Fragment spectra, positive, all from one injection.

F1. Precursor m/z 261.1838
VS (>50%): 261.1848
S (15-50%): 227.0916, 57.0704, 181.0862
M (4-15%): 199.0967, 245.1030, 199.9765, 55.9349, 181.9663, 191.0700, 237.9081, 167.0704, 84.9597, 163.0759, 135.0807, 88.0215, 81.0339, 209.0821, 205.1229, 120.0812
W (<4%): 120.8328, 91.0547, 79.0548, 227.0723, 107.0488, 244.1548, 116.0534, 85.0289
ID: Precursor loses C4H8 to 205.1229. Low-mass fragments fit 91.0547 C7H7+, 85.0289 C4H5O2+, 81.0339 C5H5O+, 79.0548 C6H7+, 57.0704 C4H9+. It comes off at 73 s.

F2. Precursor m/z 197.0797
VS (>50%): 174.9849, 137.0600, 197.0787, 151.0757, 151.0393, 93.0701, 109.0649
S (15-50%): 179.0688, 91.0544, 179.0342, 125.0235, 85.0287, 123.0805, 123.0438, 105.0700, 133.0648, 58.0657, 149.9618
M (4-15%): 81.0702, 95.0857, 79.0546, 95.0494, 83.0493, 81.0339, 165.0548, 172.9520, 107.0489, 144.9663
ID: Precursor loses H2O to 179.0688, CH2O2 to 151.0757, C2H6O to 151.0393, C2H4O2 to 137.0600. Low-mass fragments fit 105.0700 C8H9+, 95.0857 C7H11+, 93.0701 C7H9+, 91.0544 C7H7+, 85.0287 C4H5O2+, 81.0702 C6H9+, 81.0339 C5H5O+, 79.0546 C6H7+, 58.0657 C3H8N+. It comes off at 74 s.

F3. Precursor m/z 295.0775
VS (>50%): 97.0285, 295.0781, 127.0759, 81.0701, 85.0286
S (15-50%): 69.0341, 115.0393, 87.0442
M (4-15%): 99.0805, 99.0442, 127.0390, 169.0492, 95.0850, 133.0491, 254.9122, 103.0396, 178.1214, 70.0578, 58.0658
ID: Low-mass fragments fit 127.0759 C7H11O2+, 115.0393 C5H7O3+, 103.0396 C4H7O3+, 95.0850 C7H11+, 87.0442 C4H7O2+, 85.0286 C4H5O2+, 81.0701 C6H9+, 69.0341 C4H5O+, 58.0658 C3H8N+. Tentative formulas, best first: C9H15N2O9+ (score 0.32, explains 88%); C10H19N2O4S2+ (score 0.16, explains 88%). It comes off at 75 s.

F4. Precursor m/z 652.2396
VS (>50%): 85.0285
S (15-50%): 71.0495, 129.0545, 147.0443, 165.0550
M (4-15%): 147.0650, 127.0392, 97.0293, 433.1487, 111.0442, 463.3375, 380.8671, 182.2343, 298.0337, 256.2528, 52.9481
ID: Tentative composition C27H42NO17+. It comes off at 77 s.
Annotated peaks: 71.0495 = C4H7O+; 85.0285 = C4H5O2+; 97.0293 = C5H5O2+; 111.0442 = C6H7O2+; 127.0392 = C6H7O3+; 129.0545 = C6H9O3+; 147.0443 = C9H7O2+; 147.0650 = C6H11O4+; 165.0550 = C9H9O3+; 298.0337 = C15H8NO6+

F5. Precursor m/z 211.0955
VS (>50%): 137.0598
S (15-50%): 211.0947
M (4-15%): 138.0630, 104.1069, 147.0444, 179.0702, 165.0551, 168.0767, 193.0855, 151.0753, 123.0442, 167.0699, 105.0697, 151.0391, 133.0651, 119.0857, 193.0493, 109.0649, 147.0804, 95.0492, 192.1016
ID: Ion C11H15O4+, likely [M+H]+ of C11H14O4; structure open. It comes off at 77 s.
Annotated peaks: 95.0492 = C6H7O+ (loss of C5H8O3); 105.0697 = C8H9+ (loss of C3H6O4); 109.0649 = C7H9O+ (loss of C4H6O3); 119.0857 = C9H11+ (loss of C2H4O4); 123.0442 = C7H7O2+ (loss of C4H8O2); 133.0651 = C9H9O+ (loss of C2H6O3); 137.0598 = C8H9O2+ (loss of C3H6O2); 147.0444 = C9H7O2+ (loss of C2H8O2); 147.0804 = C10H11O+ (loss of CH2O2 + H2O); 151.0391 = C8H7O3+ (loss of C3H8O); 151.0753 = C9H11O2+ (loss of C2H4O2); 165.0551 = C9H9O3+ (loss of C2H6O); 167.0699 = C9H11O3+ (loss of C2H4O); 179.0702 = C10H11O3+ (loss of CH4O); 193.0855 = C11H13O3+ (loss of H2O); 211.0947 = precursor

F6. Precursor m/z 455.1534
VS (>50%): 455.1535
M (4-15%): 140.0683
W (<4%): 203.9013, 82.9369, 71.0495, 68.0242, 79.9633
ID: Tentative composition C19H28NaO11+. This ion alone may not settle the call. It comes off at 77 s.

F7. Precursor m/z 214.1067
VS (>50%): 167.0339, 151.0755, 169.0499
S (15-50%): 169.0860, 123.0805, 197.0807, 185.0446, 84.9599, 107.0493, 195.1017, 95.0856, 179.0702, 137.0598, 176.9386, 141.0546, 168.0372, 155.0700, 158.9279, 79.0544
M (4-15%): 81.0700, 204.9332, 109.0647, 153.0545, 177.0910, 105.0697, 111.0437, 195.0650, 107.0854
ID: Ion C10H16NO4+, likely [M+NH4]+ of C10H12O4; structure open. It comes off at 78 s.
Annotated peaks: 79.0544 = C6H7+ (loss of C4H9NO4); 81.0700 = C6H9+ (loss of C4H7NO4); 95.0856 = C7H11+ (loss of C3H5NO4); 105.0697 = C8H9+ (loss of C2H7NO4); 107.0493 = C7H7O+ (loss of C3H9NO3); 107.0854 = C8H11+ (loss of C2H5NO4); 109.0647 = C7H9O+ (loss of C3H7NO3); 111.0437 = C6H7O2+ (loss of C4H9NO2); 123.0805 = C8H11O+ (loss of C2H5NO3); 137.0598 = C8H9O2+ (loss of C2H7NO2); 141.0546 = C7H9O3+ (loss of C3H7NO); 151.0755 = C9H11O2+ (loss of CH5NO2); 153.0545 = C8H9O3+ (loss of C2H7NO); 155.0700 = C8H11O3+ (loss of C2H5NO); 169.0499 = C8H9O4+ (loss of C2H7N); 169.0860 = C9H13O3+ (loss of CH3NO); 179.0702 = C10H11O3+ (loss of H2O + NH3); 197.0807 = C10H13O4+ (loss of NH3)

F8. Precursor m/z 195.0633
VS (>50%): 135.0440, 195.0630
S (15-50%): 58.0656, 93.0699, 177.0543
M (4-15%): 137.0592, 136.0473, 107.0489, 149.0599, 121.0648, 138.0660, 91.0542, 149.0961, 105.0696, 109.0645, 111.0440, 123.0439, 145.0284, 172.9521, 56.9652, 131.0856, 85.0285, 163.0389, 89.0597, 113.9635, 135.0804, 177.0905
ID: Tentative composition C8H12NaO4+. This ion alone may not settle the call. It comes off at 78 s.
Annotated peaks: 85.0285 = C4H5O2+ (loss of C4H7NaO2); 89.0597 = C4H9O2+ (loss of C4H3NaO2); 91.0542 = C7H7+ (loss of CH5NaO4); 93.0699 = C7H9+ (loss of CH3NaO4); 107.0489 = C7H7O+ (loss of CH5NaO3); 109.0645 = C7H9O+ (loss of CH3NaO3); 111.0440 = C6H7O2+ (loss of C2H5NaO2); 121.0648 = C8H9O+ (loss of H3NaO3); 123.0439 = C7H7O2+ (loss of CH5NaO2); 135.0440 = C8H7O2+ (loss of H5NaO2); 137.0592 = C8H9O2+ (loss of H3NaO2); 195.0630 = precursor

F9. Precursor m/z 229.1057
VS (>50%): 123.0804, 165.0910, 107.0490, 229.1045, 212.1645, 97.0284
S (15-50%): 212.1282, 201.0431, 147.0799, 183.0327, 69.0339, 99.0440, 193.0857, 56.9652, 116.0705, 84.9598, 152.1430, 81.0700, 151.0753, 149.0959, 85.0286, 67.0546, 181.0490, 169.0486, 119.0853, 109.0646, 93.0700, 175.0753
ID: Tentative composition C11H17O5+. It comes off at 78 s.
Annotated peaks: 67.0546 = C5H7+ (loss of C6H10O5); 69.0339 = C4H5O+ (loss of C7H12O4); 81.0700 = C6H9+ (loss of C5H8O5); 85.0286 = C4H5O2+ (loss of C7H12O3); 93.0700 = C7H9+ (loss of C4H8O5); 97.0284 = C5H5O2+ (loss of C6H12O3); 99.0440 = C5H7O2+ (loss of C6H10O3); 107.0490 = C7H7O+ (loss of C4H10O4); 109.0646 = C7H9O+ (loss of C4H8O4); 119.0853 = C9H11+ (loss of C2H6O5); 123.0804 = C8H11O+ (loss of C3H6O4); 147.0799 = C10H11O+ (loss of CH6O4); 149.0959 = C10H13O+ (loss of CH4O4); 151.0753 = C9H11O2+ (loss of C2H6O3); 165.0910 = C10H13O2+ (loss of CH2O2 + H2O); 169.0486 = C8H9O4+ (loss of C3H8O); 175.0753 = C11H11O2+ (loss of 3 H2O); 181.0490 = C9H9O4+ (loss of C2H8O); 193.0857 = C11H13O3+ (loss of 2 H2O); 229.1045 = precursor

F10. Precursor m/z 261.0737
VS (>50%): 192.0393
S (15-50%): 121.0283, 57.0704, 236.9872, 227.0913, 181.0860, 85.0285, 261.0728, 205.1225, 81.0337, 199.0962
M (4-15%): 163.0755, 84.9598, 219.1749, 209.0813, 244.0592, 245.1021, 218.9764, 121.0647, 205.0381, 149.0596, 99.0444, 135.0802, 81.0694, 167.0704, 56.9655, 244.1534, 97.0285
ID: Ion C12H14NaO5+, likely [M+Na]+ of C12H14O5; structure open. This ion alone may not settle the call. It comes off at 79 s.
Annotated peaks: 57.0704 = C4H9+; 81.0337 = C5H5O+ (loss of C7H9NaO4); 81.0694 = C6H9+ (loss of C6H5NaO5); 85.0285 = C4H5O2+ (loss of C8H9NaO3); 97.0285 = C5H5O2+ (loss of C7H9NaO3); 99.0444 = C5H7O2+ (loss of C7H7NaO3); 121.0283 = C7H5O2+ (loss of C5H9NaO3); 121.0647 = C8H9O+ (loss of C4H5NaO4); 135.0802 = C9H11O+ (loss of C3H3NaO4); 149.0596 = C9H9O2+ (loss of C3H5NaO3); 163.0755 = C10H11O2+ (loss of C2H3NaO3); 167.0704 = C9H11O3+ (loss of C3H3NaO2); 181.0860 = C10H13O3+ (loss of C2HNaO2); 192.0393 = C8H9NaO4+•; 209.0813 = C11H13O4+ (loss of CHNaO); 261.0728 = precursor

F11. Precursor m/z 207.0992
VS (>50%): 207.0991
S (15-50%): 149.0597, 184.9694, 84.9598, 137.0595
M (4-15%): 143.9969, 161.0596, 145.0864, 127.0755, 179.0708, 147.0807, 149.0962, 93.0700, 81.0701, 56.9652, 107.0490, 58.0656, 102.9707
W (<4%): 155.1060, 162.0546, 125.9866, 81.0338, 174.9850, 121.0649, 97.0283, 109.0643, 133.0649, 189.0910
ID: The ion is C10H16NaO3+. This ion alone may not settle the call. It comes off at 79 s.

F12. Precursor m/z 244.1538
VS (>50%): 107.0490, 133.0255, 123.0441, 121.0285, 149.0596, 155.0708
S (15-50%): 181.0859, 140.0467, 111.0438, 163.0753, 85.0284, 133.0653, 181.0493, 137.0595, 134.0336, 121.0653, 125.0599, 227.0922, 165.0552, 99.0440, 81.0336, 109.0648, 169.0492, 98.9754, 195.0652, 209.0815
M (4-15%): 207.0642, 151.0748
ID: Ion C12H22NO4+, likely [M+NH4]+ of C12H18O4; structure open. It comes off at 80 s.
Annotated peaks: 81.0336 = C5H5O+ (loss of C7H17NO3); 85.0284 = C4H5O2+ (loss of C8H17NO2); 99.0440 = C5H7O2+ (loss of C7H15NO2); 107.0490 = C7H7O+ (loss of C5H15NO3); 109.0648 = C7H9O+ (loss of C5H13NO3); 111.0438 = C6H7O2+ (loss of C6H15NO2); 121.0285 = C7H5O2+ (loss of C5H17NO2); 121.0653 = C8H9O+ (loss of C4H13NO3); 123.0441 = C7H7O2+ (loss of C5H15NO2); 125.0599 = C7H9O2+ (loss of C5H13NO2); 133.0653 = C9H9O+ (loss of C3H13NO3); 140.0467 = C7H8O3+•; 149.0596 = C9H9O2+ (loss of C3H13NO2); 151.0748 = C9H11O2+ (loss of C3H11NO2); 155.0708 = C8H11O3+ (loss of C4H11NO); 163.0753 = C10H11O2+ (loss of C2H11NO2); 181.0859 = C10H13O3+ (loss of C2H9NO)

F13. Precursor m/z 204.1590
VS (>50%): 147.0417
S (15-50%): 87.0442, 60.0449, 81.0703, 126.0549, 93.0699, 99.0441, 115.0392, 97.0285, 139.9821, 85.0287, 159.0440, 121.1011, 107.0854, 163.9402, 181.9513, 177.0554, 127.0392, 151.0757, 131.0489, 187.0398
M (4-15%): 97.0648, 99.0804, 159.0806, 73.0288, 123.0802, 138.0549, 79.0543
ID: The ion is C10H22NO3+. Much of the strong signal is not assigned to this ion. It comes off at 80 s.

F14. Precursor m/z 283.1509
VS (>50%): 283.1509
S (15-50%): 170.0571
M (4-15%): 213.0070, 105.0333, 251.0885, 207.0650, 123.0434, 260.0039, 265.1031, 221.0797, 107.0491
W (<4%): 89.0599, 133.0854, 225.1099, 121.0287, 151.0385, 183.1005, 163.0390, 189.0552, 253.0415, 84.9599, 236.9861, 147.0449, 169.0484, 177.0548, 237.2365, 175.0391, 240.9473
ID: Tentative composition C13H24NaO5+. This spectrum alone may not be enough to confirm it. It comes off at 81 s.

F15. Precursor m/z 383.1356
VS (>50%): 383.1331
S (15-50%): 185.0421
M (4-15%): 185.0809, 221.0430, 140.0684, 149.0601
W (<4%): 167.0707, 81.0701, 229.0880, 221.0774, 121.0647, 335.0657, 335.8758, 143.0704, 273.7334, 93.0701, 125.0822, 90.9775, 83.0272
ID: Low-mass fragments fit 93.0701 C7H9+, 81.0701 C6H9+. It comes off at 81 s.

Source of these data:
Organism or sample type: Mus musculus
Acquired on: Q Exactive
Preparation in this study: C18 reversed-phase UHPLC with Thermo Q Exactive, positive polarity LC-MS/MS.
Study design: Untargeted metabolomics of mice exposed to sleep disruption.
Strain: C57BL/6N
Method: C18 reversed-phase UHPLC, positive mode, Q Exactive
Treatment: sleep disruption (group not specified)
Title: ONR MouseStudy
